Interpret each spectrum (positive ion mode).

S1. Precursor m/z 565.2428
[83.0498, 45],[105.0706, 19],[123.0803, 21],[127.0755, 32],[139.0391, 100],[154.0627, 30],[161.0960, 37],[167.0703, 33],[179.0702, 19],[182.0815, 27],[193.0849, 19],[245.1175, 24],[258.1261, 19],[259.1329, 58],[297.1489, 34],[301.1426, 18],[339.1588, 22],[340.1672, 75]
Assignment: Fragments with one fitting formula: 139.0391 C7H7O3+, 127.0755 C7H11O2+, 105.0706 C8H9+, 83.0498 C5H7O+. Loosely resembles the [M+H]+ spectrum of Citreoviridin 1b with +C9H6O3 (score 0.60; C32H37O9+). Retention 11.9 min.

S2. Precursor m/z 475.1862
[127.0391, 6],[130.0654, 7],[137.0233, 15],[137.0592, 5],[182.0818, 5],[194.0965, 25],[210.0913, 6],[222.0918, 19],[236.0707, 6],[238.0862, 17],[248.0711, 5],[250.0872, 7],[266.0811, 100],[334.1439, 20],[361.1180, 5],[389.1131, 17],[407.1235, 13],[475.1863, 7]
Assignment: Ion C27H27N2O6+, likely [M+H]+ of C27H26N2O6; structure open. Confidence 0.85. Retention 11.5 min.

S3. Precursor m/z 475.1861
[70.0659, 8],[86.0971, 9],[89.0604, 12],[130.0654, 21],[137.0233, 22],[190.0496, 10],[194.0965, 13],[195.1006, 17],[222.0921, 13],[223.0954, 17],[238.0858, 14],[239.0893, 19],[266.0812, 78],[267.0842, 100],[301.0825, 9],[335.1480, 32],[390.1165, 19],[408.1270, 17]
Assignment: Fragments with one fitting formula: 130.0654 C9H8N+, 89.0604 C4H9O2+, 86.0971 C5H12N+, 70.0659 C4H8N+. Often a marker: 130.0654 (indole methylene); isomers are possible. Retention 11.9 min.

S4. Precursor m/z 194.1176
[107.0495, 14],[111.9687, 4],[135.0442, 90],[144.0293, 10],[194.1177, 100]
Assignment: Losses from the precursor: C3H9N to 135.0442. Tentatively (4-carboxyphenyl)methyl-trimethylazanium, C[N+](C)(C)Cc1ccc(C(=O)O)cc1 or a related isomer (C11H16NO2, [M]+). Confidence 0.51. Retention 11.5 min.
Chance of each structure for C11H16NO2 [M]+: (4-carboxyphenyl)methyl-trimethylazanium, C[N+](C)(C)Cc1ccc(C(=O)O)cc1: 48%; (3-carboxyphenyl)methyl-trimethylazanium, C[N+](C)(C)Cc1cccc(C(=O)O)c1: 6%; something else: 46%

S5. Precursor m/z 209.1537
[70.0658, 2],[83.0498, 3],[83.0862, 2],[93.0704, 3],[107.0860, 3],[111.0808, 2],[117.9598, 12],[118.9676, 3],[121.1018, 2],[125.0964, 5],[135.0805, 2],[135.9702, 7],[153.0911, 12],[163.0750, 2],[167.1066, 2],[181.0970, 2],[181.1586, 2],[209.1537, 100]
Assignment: Losses from the precursor: CO to 181.1586, C3H6 to 167.1066, C4H8 to 153.0911. Fragments with one fitting formula: 135.0805 C9H11O+, 125.0964 C8H13O+, 107.0860 C8H11+, 93.0704 C7H9+, 83.0498 C5H7O+. Retention 11.4 min.

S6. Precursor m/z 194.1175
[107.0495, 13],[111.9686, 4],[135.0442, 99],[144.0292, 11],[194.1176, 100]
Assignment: Losses from the precursor: C3H9N to 135.0442. Tentatively (4-carboxyphenyl)methyl-trimethylazanium, C[N+](C)(C)Cc1ccc(C(=O)O)cc1 or a related isomer (C11H16NO2, [M]+). Confidence 0.52. Retention 11.9 min.
Chance of each structure for C11H16NO2 [M]+: (4-carboxyphenyl)methyl-trimethylazanium, C[N+](C)(C)Cc1ccc(C(=O)O)cc1: 48%; (3-carboxyphenyl)methyl-trimethylazanium, C[N+](C)(C)Cc1cccc(C(=O)O)c1: 6%; something else: 46%

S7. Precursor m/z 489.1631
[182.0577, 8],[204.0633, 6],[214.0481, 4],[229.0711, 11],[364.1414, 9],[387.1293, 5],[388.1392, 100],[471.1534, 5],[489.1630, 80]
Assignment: Fragments: 364.1414 C18H22NO7+, 229.0711 C10H13O6+, 204.0633 C9H11NNaO3+, 182.0577 C10H9NNaO+. Ion C25H26N2NaO7+, likely [M+Na]+ of C25H26N2O7; structure open. Confidence 0.78. Retention 11.3 min.

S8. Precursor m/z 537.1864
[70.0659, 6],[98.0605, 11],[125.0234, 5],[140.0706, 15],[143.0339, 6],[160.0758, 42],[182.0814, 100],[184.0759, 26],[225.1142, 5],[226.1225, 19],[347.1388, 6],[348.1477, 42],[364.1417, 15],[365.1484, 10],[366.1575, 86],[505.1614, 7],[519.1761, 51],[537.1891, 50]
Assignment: Losses from the precursor: H2O to 519.1761. Fragments with one fitting formula: 98.0605 C5H8NO+, 70.0659 C4H8N+. Ranked ion formulas (unconfirmed): C28H29N2O9+ (97% of fragment height). The first would be C28H28N2O9 as [M+H]+. Retention 11.8 min.

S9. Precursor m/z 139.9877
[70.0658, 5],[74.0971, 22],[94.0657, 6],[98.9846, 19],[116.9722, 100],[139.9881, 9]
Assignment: Reads as inorganic or metal-containing ion. Confidence 0.80. Retention 11.9 min.

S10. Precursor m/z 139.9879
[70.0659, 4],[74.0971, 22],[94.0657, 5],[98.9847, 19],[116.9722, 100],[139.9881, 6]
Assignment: Reads as inorganic or metal-containing ion. Confidence 0.80. Retention 11.5 min.

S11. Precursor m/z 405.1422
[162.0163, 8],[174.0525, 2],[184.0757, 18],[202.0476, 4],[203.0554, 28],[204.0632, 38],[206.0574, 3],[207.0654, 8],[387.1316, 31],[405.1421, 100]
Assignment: Ranked ion formulas (unconfirmed): C21H22N2NaO5+ (96% of fragment height). The first would be C21H22N2O5 as [M+Na]+. Retention 11.3 min.

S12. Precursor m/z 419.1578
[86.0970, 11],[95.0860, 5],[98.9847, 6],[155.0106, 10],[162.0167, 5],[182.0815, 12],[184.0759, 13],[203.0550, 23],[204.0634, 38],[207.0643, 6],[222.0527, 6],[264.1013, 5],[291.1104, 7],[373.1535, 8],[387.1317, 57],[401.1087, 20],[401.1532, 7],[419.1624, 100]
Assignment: Losses from the precursor: CH4O to 387.1317, CH2O2 to 373.1535. Ranked ion formulas (unconfirmed): C17H28N2O8P+ (82% of fragment height). The first would be C17H27N2O8P as [M+H]+. Assuming C17H28N2O8P+: assigned ions: 387.1317 C16H24N2O7P+, 204.0634 C4H15NO6P+. Retention 11.5 min.

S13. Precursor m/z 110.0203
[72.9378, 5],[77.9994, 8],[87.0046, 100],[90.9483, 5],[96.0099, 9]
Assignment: Reads as magnesium adduct ion (MgC2H4N3O+). A better scan would help confirm this. Confidence 0.90. Retention 11.3 min.

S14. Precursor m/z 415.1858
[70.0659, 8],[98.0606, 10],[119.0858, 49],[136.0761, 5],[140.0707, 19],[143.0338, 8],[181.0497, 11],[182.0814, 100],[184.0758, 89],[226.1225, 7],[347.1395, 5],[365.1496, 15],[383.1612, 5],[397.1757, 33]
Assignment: Losses from the precursor: H2O to 397.1757. Ranked ion formulas (unconfirmed): C22H27N2O6+ (95% of fragment height). The first would be C22H26N2O6 as [M+H]+. Assuming C22H27N2O6+: fragment formulas: 184.0758 C12H10NO+, 182.0814 C9H12NO3+, 119.0858 C9H11+. Retention 11.9 min.

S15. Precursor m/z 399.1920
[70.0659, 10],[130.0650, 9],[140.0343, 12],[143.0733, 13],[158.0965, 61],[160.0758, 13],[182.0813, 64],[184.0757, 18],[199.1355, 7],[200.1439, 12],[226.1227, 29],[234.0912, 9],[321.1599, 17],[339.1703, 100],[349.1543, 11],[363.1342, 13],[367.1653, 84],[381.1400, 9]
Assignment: Fragments with one fitting formula: 158.0965 C11H12N+, 140.0343 C6H6NO3+, 130.0650 C9H8N+, 70.0659 C4H8N+. Ranked ion formulas (unconfirmed): C22H27N2O5+ (86% of fragment height). Retention 11.9 min.

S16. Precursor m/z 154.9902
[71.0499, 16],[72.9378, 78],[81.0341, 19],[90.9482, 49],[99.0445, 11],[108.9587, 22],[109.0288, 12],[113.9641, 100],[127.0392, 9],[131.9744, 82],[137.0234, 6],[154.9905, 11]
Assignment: Reads as inorganic or metal-containing ion. Confidence 0.80. Retention 11.4 min.

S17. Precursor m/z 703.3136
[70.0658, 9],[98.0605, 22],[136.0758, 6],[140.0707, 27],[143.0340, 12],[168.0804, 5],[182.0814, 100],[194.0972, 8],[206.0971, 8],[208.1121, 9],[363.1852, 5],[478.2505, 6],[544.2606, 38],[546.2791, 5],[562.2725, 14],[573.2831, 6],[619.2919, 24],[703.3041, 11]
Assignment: Fragments with one fitting formula: 140.0707 C7H10NO2+, 136.0758 C8H10NO+, 98.0605 C5H8NO+, 70.0658 C4H8N+. Ranked ion formulas (unconfirmed): C38H44FN4O8+ (100% of fragment height). The first would be C38H43FN4O8 as [M+H]+. Retention 12.0 min.

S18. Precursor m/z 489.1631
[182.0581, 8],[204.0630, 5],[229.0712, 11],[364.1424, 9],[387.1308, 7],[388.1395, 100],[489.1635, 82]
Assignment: Assigned ions: 388.1395 C20H22NO7+, 229.0712 C10H13O6+, 182.0581 C10H9NNaO+. Ion C25H26N2NaO7+, likely [M+Na]+ of C25H26N2O7; structure open. Confidence 0.78. Retention 11.7 min.

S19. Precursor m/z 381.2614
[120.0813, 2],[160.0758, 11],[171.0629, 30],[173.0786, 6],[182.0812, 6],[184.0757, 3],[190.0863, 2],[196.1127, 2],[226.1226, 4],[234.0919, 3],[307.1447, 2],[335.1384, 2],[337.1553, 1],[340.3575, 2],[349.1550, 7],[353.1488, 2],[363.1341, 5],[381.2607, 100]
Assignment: Tentative composition C20H38NaO5+. This ion alone may not settle the call. Retention 11.3 min.

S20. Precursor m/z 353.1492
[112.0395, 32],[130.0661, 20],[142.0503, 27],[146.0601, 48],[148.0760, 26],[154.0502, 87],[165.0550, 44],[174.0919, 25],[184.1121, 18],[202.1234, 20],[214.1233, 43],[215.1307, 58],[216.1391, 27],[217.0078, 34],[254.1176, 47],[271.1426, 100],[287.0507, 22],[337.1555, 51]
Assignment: Main product ions: 254.1176 C16H16NO2+, 165.0550 C9H9O3+, 154.0502 C7H8NO3+, 146.0601 C9H8NO+. Ion C20H21N2O4+, likely [M+H]+ of C20H20N2O4; structure open. Confidence 0.77. Retention 11.6 min.

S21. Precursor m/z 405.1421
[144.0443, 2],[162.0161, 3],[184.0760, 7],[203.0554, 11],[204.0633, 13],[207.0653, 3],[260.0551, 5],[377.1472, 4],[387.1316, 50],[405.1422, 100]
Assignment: Losses from the precursor: H2O to 387.1316. Ion C21H22N2NaO5+, likely [M+Na]+ of C21H22N2O5; structure open. A better scan would help confirm this. Confidence 0.71. Retention 11.6 min.

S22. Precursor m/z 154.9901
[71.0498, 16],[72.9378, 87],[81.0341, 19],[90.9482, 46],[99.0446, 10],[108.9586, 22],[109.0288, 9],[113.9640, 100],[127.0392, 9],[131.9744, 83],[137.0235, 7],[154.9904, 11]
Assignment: Reads as inorganic or metal-containing ion. Confidence 0.80. Retention 11.8 min.

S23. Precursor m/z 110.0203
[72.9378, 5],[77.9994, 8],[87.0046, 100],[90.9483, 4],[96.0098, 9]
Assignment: Reads as magnesium adduct ion (MgC2H4N3O+). A better scan would help confirm this. Confidence 0.90. Retention 11.7 min.

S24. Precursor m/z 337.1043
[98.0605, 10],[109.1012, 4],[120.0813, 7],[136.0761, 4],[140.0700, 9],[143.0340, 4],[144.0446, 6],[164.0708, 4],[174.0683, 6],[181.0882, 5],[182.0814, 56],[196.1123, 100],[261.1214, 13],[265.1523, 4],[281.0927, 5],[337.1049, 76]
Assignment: Tentative composition C18H18NaO5+. This spectrum alone may not be enough to confirm it. Much of the strong signal is not assigned to this ion. Retention 11.6 min.

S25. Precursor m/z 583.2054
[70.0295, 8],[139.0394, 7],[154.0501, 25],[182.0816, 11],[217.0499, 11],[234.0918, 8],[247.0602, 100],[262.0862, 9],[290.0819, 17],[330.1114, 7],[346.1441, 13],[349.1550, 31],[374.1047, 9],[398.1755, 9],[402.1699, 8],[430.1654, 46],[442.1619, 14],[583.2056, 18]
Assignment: Fragments with one fitting formula: 154.0501 C7H8NO3+, 139.0394 C7H7O3+, 70.0295 C3H4NO+. Ranked ion formulas (unconfirmed): C31H32N2NaO8+ (100% of fragment height). Retention 11.6 min.

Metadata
Mass spectrometer: Q Exactive
Run details: run type: blank
Dataset: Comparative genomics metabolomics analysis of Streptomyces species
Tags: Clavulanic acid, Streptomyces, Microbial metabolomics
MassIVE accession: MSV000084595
